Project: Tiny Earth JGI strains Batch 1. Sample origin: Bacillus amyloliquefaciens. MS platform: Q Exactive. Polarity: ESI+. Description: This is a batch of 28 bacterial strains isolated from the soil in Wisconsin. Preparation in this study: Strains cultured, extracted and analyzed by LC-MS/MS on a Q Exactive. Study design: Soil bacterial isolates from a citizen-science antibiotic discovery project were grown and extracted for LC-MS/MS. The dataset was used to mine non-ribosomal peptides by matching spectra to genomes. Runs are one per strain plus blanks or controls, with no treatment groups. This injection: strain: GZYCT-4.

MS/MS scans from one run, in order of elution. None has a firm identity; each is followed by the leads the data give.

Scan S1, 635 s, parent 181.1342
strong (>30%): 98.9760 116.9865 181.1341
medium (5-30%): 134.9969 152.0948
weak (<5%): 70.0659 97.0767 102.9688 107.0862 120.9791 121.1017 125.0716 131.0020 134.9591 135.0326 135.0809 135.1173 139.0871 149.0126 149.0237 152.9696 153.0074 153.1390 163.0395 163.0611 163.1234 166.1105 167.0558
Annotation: Fragments with one fitting formula: 163.1234 C10H15N2+, 153.1390 C9H17N2+, 135.0809 C9H11O+, 97.0767 C5H9N2+. No confident formula. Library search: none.

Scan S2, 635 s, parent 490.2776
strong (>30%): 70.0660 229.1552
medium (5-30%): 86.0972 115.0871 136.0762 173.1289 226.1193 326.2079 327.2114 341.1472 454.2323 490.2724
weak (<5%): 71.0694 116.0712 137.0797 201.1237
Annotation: Fragments with one fitting formula: 173.1289 C8H17N2O2+, 136.0762 C8H10NO+, 115.0871 C5H11N2O+, 86.0972 C5H12N+. No confident formula. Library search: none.

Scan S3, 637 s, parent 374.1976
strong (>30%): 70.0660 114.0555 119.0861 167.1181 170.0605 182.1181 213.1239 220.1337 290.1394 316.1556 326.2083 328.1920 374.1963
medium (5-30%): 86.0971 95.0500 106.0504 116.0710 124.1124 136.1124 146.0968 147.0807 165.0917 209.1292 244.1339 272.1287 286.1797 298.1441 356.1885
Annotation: Best ion formula, uncertain: C21H28NO5+. (p = 0.83).
Annotated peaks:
  374.1963 precursor
  328.1920 C20H26NO3+
  316.1556 C18H22NO4+
  298.1441 C18H20NO3+
  290.1394 C16H20NO4+
  272.1287 C16H18NO3+
  244.1339 C15H18NO2+
  220.1337 C13H18NO2+
  182.1181 C10H16NO2+
  170.0605 C11H8NO+
  165.0917 C10H13O2+
  147.0807 C10H11O+
  146.0968 C10H12N+
  136.1124 C9H14N+
  124.1124 C8H14N+
  119.0861 C9H11+
  116.0710 C5H10NO2+
  114.0555 C5H8NO2+
  106.0504 C3H8NO3+
  95.0500 C6H7O+
  86.0971 C5H12N+
  70.0660 C4H8N+

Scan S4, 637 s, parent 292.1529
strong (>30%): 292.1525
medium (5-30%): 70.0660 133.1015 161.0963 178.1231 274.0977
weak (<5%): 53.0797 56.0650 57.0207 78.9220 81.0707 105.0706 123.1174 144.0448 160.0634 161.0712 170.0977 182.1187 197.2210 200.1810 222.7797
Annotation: C14H23NNaO4+; most likely C14H23NO4 as [M+Na]+. No structure assigned. Another ion of the same compound would help confirm this. (p = 0.74).
Annotated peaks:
  292.1525 precursor
  182.1187 C10H16NO2+
  178.1231 C11H16NO+
  170.0977 C12H12N+
  161.0963 C11H13O+
  144.0448 C9H6NO+
  133.1015 C10H13+
  123.1174 C9H15+
  105.0706 C8H9+
  81.0707 C6H9+
  70.0660 C4H8N+

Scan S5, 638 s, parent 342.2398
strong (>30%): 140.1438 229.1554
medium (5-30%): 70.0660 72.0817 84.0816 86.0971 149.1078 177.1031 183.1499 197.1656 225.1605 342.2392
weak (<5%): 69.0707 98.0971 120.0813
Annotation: C17H32N3O4+; most likely C17H31N3O4 as [M+H]+. No structure assigned. Likely class: Carboxylic acids and derivatives. (p = 0.84).
Annotated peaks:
  342.2392 precursor
  229.1554 C11H21N2O3+
  225.1605 C12H21N2O2+
  197.1656 C11H21N2O+
  183.1499 C10H19N2O+
  177.1031 C10H13N2O+
  149.1078 C9H13N2+
  140.1438 C9H18N+
  98.0971 C6H12N+
  86.0971 C5H12N+
  84.0816 C5H10N+
  72.0817 C4H10N+
  70.0660 C4H8N+

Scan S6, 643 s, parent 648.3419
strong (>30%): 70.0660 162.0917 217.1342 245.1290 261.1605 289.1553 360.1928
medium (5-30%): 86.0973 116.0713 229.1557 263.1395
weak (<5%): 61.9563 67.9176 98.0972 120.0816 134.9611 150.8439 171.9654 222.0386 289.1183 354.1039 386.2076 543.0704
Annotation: C35H46N5O7+; most likely C35H45N5O7 as [M+H]+. No structure assigned. (p = 0.79).
Annotated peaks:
  360.1928 C19H26N3O4+
  289.1553 C16H21N2O3+
  263.1395 C14H19N2O3+
  261.1605 C15H21N2O2+
  245.1290 C14H17N2O2+
  229.1557 C11H21N2O3+
  217.1342 C13H17N2O+
  162.0917 C10H12NO+
  116.0713 C5H10NO2+
  98.0972 C6H12N+
  86.0973 C5H12N+
  70.0660 C4H8N+

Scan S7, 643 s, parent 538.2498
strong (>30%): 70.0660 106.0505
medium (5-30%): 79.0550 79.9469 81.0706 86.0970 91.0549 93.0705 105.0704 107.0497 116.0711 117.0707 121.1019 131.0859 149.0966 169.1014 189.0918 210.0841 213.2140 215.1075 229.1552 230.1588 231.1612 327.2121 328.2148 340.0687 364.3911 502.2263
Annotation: Best ion formula, uncertain: C27H40NO8S+. A better scan would help confirm this. (p = 0.87).
Annotated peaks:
  502.2263 C27H36NO6S+
  327.2121 C25H27+
  230.1588 C12H24NOS+
  215.1075 C14H15O2+
  189.0918 C12H13O2+
  169.1014 C13H13+
  149.0966 C10H13O+
  131.0859 C10H11+
  121.1019 C9H13+
  117.0707 C9H9+
  116.0711 C5H10NO2+
  107.0497 C7H7O+
  106.0505 C3H8NO3+
  105.0704 C8H9+
  93.0705 C7H9+
  91.0549 C7H7+
  86.0970 C5H12N+
  81.0706 C6H9+
  79.0550 C6H7+
  70.0660 C4H8N+

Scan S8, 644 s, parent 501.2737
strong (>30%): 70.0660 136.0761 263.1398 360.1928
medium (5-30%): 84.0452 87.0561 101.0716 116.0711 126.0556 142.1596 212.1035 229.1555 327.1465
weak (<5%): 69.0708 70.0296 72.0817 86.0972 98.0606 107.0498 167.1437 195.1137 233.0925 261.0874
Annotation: Tentatively Adavosertib, C=CCn1c(=O)c2cnc(Nc3ccc(N4CCN(C)CC4)cc3)nc2n1-c1cccc(C(C)(C)O)n1 (C27H32N8O2, [M+H]+). (p = 0.58).
Ranked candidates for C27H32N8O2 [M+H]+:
  Adavosertib, C=CCn1c(=O)c2cnc(Nc3ccc(N4CCN(C)CC4)cc3)nc2n1-c1cccc(C(C)(C)O)n1: 58%
  not listed: 42%
Annotated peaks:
  142.1596 C9H20N+
  136.0761 C8H10NO+
  126.0556 C6H8NO2+
  116.0711 C5H10NO2+
  107.0498 C7H7O+
  101.0716 C4H9N2O+
  87.0561 C3H7N2O+
  84.0452 C4H6NO+
  70.0660 C4H8N+
  70.0296 C3H4NO+
  69.0708 C5H9+

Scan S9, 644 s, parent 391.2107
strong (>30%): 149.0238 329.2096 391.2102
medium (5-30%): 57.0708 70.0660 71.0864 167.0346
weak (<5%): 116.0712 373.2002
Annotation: No confident formula. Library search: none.

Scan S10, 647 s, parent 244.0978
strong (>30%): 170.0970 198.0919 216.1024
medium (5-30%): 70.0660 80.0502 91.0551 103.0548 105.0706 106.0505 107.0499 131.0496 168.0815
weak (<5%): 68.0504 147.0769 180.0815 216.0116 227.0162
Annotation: [M+H]+ of C14H13NO3, probably 2-(2-formylpyrrol-1-yl)-3-phenylpropanoic acid, O=Cc1cccn1C(Cc1ccccc1)C(=O)O. (p = 0.70).
Ranked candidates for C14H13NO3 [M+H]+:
  2-(2-formylpyrrol-1-yl)-3-phenylpropanoic acid, O=Cc1cccn1C(Cc1ccccc1)C(=O)O: 70%
  O=C(O)C1=CCC2C(Cc3ccccc3)C(=O)N12: 4%
  not listed: 26%
Annotated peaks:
  216.1024 C13H14NO2+
  198.0919 C13H12NO+
  170.0970 C12H12N+
  168.0815 C12H10N+
  131.0496 C9H7O+
  107.0499 C7H7O+
  106.0505 C3H8NO3+
  105.0706 C8H9+
  103.0548 C8H7+
  91.0551 C7H7+ benzyl/tropylium
  80.0502 C5H6N+
  70.0660 C4H8N+

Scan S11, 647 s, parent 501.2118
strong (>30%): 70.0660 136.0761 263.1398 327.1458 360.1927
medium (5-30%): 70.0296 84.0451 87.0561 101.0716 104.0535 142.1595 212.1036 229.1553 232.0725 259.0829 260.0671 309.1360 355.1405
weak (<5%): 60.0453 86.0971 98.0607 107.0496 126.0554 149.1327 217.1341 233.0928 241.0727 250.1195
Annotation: Mass differences fit C2H8NO4P to 360.1927. Fragments with one fitting formula: 142.1595 C9H20N+, 136.0761 C8H10NO+, 101.0716 C4H9N2O+, 87.0561 C3H7N2O+, 84.0451 C4H6NO+. No confident formula. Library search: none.

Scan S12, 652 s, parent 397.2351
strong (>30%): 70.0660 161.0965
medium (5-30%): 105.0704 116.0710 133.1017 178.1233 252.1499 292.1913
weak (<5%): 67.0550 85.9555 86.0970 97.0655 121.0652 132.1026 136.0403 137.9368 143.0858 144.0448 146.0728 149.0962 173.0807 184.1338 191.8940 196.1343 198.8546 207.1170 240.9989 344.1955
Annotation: Fragments with one fitting formula: 133.1017 C10H13+, 116.0710 C5H10NO2+, 105.0704 C8H9+. No confident formula. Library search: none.

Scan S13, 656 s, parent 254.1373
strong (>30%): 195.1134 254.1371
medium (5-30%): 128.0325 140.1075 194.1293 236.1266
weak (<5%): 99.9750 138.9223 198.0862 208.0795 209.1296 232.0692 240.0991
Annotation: C11H21NNaO4+; most likely C11H21NO4 as [M+Na]+. No structure assigned. Likely class: Carboxylic acids and derivatives. Another ion of the same compound would help confirm this. (p = 0.87).
Annotated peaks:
  254.1371 precursor
  236.1266 C11H19NNaO3+
  140.1075 C8H14NO+
  128.0325 C3H7NNaO3+

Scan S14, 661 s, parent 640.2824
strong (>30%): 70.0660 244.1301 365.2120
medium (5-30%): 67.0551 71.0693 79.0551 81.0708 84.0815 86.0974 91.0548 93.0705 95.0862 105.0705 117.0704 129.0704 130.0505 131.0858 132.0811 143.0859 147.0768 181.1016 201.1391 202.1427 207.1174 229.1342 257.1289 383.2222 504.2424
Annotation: Fragments with one fitting formula: 147.0768 C5H11N2O3+, 143.0859 C11H11+, 132.0811 C9H10N+, 131.0858 C10H11+, 130.0505 C5H8NO3+, 129.0704 C10H9+, 117.0704 C9H9+, 105.0705 C8H9+, 95.0862 C7H11+, 93.0705 C7H9+, 91.0548 C7H7+, 84.0815 C5H10N+, 79.0551 C6H7+. No confident formula. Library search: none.

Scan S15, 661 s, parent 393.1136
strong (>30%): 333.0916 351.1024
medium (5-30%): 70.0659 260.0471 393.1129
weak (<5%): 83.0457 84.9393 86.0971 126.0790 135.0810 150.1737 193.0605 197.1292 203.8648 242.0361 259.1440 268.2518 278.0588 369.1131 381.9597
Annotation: Mass differences fit C2H2O to 351.1024, C2H4O2 to 333.0916. Tentative formulas, best first: C18H19ClFN4O3+ (score 0.16, explains 67%). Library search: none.

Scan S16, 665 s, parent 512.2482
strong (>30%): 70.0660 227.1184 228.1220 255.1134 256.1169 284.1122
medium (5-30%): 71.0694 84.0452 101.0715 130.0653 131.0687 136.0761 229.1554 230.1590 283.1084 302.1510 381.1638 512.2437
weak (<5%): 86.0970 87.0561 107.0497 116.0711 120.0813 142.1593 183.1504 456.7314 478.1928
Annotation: Fragments with one fitting formula: 136.0761 C8H10NO+, 130.0653 C9H8N+, 101.0715 C4H9N2O+, 84.0452 C4H6NO+. No confident formula. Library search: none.

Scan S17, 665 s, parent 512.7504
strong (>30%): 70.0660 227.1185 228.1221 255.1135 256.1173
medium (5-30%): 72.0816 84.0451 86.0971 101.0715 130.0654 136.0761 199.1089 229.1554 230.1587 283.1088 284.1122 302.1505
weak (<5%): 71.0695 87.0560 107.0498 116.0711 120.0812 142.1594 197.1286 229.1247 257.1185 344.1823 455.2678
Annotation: Fragments with one fitting formula: 136.0761 C8H10NO+, 130.0654 C9H8N+, 101.0715 C4H9N2O+, 86.0971 C5H12N+, 84.0451 C4H6NO+. No confident formula. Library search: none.

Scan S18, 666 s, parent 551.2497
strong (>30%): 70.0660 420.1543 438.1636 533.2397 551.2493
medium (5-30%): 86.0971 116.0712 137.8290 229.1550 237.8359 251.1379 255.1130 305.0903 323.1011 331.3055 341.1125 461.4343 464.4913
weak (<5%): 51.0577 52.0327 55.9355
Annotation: Mass differences fit H2O to 533.2397. Fragments with one fitting formula: 116.0712 C5H10NO2+, 86.0971 C5H12N+. No confident formula. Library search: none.

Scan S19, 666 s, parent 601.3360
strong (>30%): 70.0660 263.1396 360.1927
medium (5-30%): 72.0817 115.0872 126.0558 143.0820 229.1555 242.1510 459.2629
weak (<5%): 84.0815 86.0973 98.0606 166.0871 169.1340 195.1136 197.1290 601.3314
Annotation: Best ion formula, uncertain: C30H45N6O7+. (p = 0.51).
Annotated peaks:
  601.3314 precursor
  459.2629 C24H35N4O5+
  360.1927 C19H26N3O4+
  263.1396 C14H19N2O3+
  242.1510 C11H20N3O3+
  229.1555 C11H21N2O3+
  143.0820 C6H11N2O2+
  126.0558 C6H8NO2+
  115.0872 C5H11N2O+
  72.0817 C4H10N+
  70.0660 C4H8N+
